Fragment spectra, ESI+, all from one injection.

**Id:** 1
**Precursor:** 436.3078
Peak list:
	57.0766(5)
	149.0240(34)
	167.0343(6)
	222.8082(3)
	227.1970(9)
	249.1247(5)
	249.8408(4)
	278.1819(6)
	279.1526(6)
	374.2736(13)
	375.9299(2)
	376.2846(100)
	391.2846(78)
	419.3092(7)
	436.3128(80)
Tentative formulas, best first: C25H42NO5+ (53% of fragment height). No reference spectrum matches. Retention time: 4.5 min.

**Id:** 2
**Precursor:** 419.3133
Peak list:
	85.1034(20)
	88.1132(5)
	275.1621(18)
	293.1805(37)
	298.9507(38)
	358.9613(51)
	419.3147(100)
Best ion formula, uncertain: C26H43O4+. A better scan would help confirm this. Some main peaks are unassigned, so the spectrum may be mixed. Retention time: 4.6 min.

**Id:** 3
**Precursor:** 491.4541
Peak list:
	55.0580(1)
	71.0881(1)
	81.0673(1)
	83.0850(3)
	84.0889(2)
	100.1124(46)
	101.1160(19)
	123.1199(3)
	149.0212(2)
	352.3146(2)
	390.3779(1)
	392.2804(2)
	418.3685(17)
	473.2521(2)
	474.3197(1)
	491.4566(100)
By mass alone: 100.1124 C6H14N+, 83.0850 C6H11+. No formula scored well. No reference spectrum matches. Retention time: 4.6 min.

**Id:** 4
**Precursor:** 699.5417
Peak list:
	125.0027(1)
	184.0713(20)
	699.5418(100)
Best ion formula, uncertain: C39H76N2O6P+. A better scan would help confirm this. Retention time: 4.8 min.

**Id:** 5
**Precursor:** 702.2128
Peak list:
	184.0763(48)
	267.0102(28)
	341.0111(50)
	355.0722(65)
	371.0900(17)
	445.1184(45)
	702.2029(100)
Reads as siloxane background ion. A better scan would help confirm this. Retention time: 4.8 min.

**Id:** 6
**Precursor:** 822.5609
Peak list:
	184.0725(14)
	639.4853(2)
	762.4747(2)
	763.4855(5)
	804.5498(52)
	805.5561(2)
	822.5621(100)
Probably PC 38:6;O, C46H80NO9P, as [M+H]+. Retention time: 4.9 min.
Peaks: m/z 822.5621 C46H81NO9P+ precursor; m/z 804.5498 C46H79NO8P+ loss of H2O; m/z 763.4855 C43H72O9P+ loss of C3H9N; m/z 184.0725 C5H15NO4P+

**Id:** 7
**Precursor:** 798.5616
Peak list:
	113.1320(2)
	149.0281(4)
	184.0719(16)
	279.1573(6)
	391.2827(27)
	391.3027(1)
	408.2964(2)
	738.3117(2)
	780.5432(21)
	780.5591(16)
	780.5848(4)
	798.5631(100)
Likely formula C44H80NO9P ([M+H]+, ion C44H81NO9P+). Class: Glycerophospholipids. Retention time: 5.0 min.
Peaks: m/z 798.5631 C44H81NO9P+ precursor; m/z 780.5591 C44H79NO8P+ loss of H2O; m/z 391.3027 C21H43O6+; m/z 391.2827 C24H39O4+; m/z 279.1573 C16H23O4+; m/z 184.0719 C9H12O4+•; m/z 113.1320 C8H17+

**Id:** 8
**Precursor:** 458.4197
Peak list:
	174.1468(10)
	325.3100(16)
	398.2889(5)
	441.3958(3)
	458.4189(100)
Best ion formula, uncertain: C27H56NO4+. Class: Fatty Acyls. Retention time: 5.0 min.
Peaks: m/z 458.4189 C27H56NO4+ precursor; m/z 441.3958 C27H53O4+ loss of NH3; m/z 325.3100 C21H41O2+

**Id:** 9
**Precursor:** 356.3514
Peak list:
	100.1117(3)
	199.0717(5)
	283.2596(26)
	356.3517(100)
Likely formula C22H45NO2 ([M+H]+, ion C22H46NO2+). Retention time: 5.1 min.

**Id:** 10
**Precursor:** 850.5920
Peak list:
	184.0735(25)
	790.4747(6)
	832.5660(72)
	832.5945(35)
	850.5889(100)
Probably PC 40:6;O, C48H84NO9P, as [M+H]+. A better scan would help confirm this. Retention time: 5.1 min.
Peaks: m/z 850.5889 C48H85NO9P+ precursor; m/z 832.5660 C48H81O9P+•; m/z 184.0735 C5H15NO4P+

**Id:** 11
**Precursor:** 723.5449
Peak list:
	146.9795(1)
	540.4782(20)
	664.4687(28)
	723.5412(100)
Tentatively the lipid SM 34:2;O2 (C39H77N2O6P, [M+Na]+). Retention time: 5.2 min.
Peaks: m/z 723.5412 C39H77N2NaO6P+ precursor; m/z 664.4687 C36H68NNaO6P+ loss of C3H9N

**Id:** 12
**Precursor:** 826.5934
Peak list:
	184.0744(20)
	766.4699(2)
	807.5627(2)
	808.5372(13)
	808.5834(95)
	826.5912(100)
Tentatively the lipid PC 38:4;O (C46H84NO9P, [M+H]+). A better scan would help confirm this. Retention time: 5.3 min.
Peaks: m/z 826.5912 C46H85NO9P+ precursor; m/z 808.5834 C46H83NO8P+ loss of H2O; m/z 184.0744 C5H15NO4P+

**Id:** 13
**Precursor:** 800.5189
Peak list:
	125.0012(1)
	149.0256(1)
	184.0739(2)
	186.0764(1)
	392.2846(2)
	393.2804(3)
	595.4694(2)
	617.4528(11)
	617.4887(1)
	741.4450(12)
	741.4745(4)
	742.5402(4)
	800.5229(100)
Tentatively the lipid PC 36:6 (C44H76NO8P, [M+Na]+). Retention time: 5.5 min.
Peaks: m/z 800.5229 C44H76NNaO8P+ precursor; m/z 741.4745 C41H69NNaO7P+•; m/z 741.4450 C41H67NaO8P+ loss of C3H9N; m/z 393.2804 C27H37O2+

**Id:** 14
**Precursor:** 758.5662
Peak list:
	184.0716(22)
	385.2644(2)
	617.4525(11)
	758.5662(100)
Composition C42H81NO8P+; not identified further. Retention time: 5.5 min.

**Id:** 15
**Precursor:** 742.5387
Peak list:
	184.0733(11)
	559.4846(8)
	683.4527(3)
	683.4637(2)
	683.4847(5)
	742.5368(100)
Best ion formula, uncertain: C41H77NO8P+. Retention time: 5.6 min.
Peaks: m/z 742.5368 C41H77NO8P+ precursor; m/z 683.4847 C38H70NO7P+•; m/z 683.4637 C38H68O8P+ loss of C3H9N; m/z 184.0733 C5H15NO4P+

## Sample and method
Method: positive mode
Run type: pooled QC
Project: Metabolomics Workbench ST000671 - GNPS - LCR/HCR rat mitochondrial study
